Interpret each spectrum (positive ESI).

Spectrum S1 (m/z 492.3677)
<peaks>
415.3196; I=999 C27H43O3+ loss of C2H7NO2
95.0856; I=433 C7H11+
109.1012; I=392 C8H13+
151.1481; I=364 C11H19+
397.3100; I=338 C27H41O2+ loss of C2H9NO3
237.1483; I=307 C14H21O3+
123.1166; I=261 C9H15+
219.1375; I=198 C14H19O2+
173.1316; I=177 C13H17+
305.2084; I=161
</peaks>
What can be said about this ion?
[M+NH4]+ of C29H46O5; a weak lead is CCC1(C)CCCC2(C)C1CCC1(C)C2CC(OC(C)=O)C2(C)C3C(=O)OC(C)C3C(O)CC12 or something close to it. (p = 0.50). Eluted at 7.6 min.

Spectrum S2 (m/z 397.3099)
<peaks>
397.3096; I=999 C27H41O2+ precursor
329.2063; I=530
95.0855; I=392 C7H11+
109.1011; I=374 C8H13+
81.0701; I=240 C6H9+
379.2991; I=222 C27H39O+ loss of H2O
159.1168; I=219 C12H15+
177.1636; I=194 C13H21+
107.0854; I=170 C8H11+
133.1011; I=169 C10H13+
</peaks>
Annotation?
The ion is C27H41O2+. Possibly formed in the source. (p = 1.00). Eluted at 7.6 min.

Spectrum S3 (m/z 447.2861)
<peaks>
447.2859; I=999 C28H40NaO3+ precursor
429.2756; I=184 C28H38NaO2+ loss of H2O
311.1970; I=50 C19H28NaO2+ loss of C9H12O
111.0947; I=49
57.0705; I=45 C4H9+
246.1228; I=44 C13H19NaO3+•
145.1889; I=42
69.9044; I=40
</peaks>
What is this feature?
Tentative composition C28H40NaO3+. Another ion of the same compound would help confirm this. (p = 0.80). Eluted at 7.7 min.

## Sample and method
Source given for the study: environmental samples
Mass spectrometer: Q Exactive
Method: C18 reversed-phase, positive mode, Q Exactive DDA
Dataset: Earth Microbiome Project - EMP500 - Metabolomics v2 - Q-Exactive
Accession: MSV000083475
